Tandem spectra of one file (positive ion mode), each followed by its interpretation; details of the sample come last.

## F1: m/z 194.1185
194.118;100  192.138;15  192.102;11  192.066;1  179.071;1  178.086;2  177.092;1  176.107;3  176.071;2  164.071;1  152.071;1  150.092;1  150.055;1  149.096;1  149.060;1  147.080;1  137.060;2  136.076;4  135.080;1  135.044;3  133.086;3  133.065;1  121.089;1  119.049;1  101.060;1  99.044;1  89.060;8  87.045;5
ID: C11H16NO2+; most likely C11H15NO2 as [M+H]+. No structure assigned. Retention time: 2.2 min.

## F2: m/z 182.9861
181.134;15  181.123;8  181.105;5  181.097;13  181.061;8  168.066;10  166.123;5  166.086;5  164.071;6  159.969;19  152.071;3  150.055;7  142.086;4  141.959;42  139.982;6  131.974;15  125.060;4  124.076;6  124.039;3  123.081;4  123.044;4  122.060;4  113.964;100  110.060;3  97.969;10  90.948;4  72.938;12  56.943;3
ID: Reads as inorganic or metal-containing ion. Retention time: 2.2 min.

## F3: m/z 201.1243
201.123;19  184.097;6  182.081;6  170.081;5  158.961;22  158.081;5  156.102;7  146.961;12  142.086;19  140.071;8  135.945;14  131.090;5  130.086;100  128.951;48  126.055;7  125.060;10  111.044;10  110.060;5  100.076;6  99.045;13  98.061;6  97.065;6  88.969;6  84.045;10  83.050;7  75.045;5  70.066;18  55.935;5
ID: Tentative composition C9H17N2O3+. Retention time: 2.2 min.
Peaks: 70.066 C4H8N+; 75.045 C3H7O2+; 83.050 C5H7O+; 84.045 C4H6NO+; 97.065 C6H9O+; 98.061 C5H8NO+; 99.045 C5H7O2+; 100.076 C5H10NO+; 110.060 C6H8NO+; 111.044 C6H7O2+; 125.060 C7H9O2+; 126.055 C6H8NO2+; 130.086 C6H12NO2+; 140.071 C7H10NO2+; 142.086 C7H12NO2+; 156.102 C8H14NO2+; 158.081 C7H12NO3+; 170.081 C8H12NO3+; 184.097 C9H14NO3+; 201.123 C9H17N2O3+ precursor

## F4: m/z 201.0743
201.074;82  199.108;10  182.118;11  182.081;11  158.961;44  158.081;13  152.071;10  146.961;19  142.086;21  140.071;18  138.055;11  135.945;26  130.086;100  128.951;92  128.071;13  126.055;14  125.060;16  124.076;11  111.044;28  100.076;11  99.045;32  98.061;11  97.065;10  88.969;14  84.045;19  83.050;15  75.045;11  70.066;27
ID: By mass alone: 99.045 C5H7O2+, 98.061 C5H8NO+, 97.065 C6H9O+, 84.045 C4H6NO+, 75.045 C3H7O2+, 70.066 C4H8N+. Retention time: 2.2 min.

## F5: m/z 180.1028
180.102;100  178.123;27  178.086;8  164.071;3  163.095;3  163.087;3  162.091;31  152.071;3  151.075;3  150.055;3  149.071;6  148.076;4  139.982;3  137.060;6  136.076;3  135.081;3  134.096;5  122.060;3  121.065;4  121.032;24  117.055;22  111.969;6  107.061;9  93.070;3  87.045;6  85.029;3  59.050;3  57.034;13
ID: The ion is C10H14NO2+. Retention time: 2.2 min.

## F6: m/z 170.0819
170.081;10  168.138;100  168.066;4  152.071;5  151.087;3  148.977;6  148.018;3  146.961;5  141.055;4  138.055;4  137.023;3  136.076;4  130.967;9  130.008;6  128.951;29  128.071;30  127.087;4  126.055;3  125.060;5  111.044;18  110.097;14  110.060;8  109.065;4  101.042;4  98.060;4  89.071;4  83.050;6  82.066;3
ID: The ion is C8H12NO3+. May be an in-source fragment. Much of the strong signal is not assigned to this ion. Retention time: 2.2 min.

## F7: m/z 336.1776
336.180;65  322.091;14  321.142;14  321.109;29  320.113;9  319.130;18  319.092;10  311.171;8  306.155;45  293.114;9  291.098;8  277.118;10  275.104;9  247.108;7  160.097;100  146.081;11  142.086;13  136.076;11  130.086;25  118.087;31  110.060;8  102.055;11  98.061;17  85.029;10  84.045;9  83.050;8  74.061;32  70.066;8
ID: Formula candidates: C13H26N3O7+ (66% of fragment height). By mass alone: 146.081 C6H12NO3+, 118.087 C5H12NO2+, 110.060 C6H8NO+, 102.055 C4H8NO2+, 98.061 C5H8NO+, 85.029 C4H5O2+, 84.045 C4H6NO+, 83.050 C5H7O+, 74.061 C3H8NO+, 70.066 C4H8N+. Retention time: 2.2 min.

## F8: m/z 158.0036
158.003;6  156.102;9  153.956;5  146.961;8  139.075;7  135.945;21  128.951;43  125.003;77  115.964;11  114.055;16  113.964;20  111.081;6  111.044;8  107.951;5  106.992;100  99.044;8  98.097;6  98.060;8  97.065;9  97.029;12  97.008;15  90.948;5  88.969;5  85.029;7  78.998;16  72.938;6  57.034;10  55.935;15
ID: By mass alone: 97.029 C5H5O2+, 85.029 C4H5O2+. Retention time: 2.2 min.

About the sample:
Listed for the study as a whole: Synechococcus, environmental samples
MS platform: Q Exactive HF-X
Preparation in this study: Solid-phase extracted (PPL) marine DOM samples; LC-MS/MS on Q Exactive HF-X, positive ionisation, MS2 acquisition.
Method: positive mode, MS2, Q Exactive HF-X
Dataset: DOM Interlab-LCMS 2021 - lab 18
Repository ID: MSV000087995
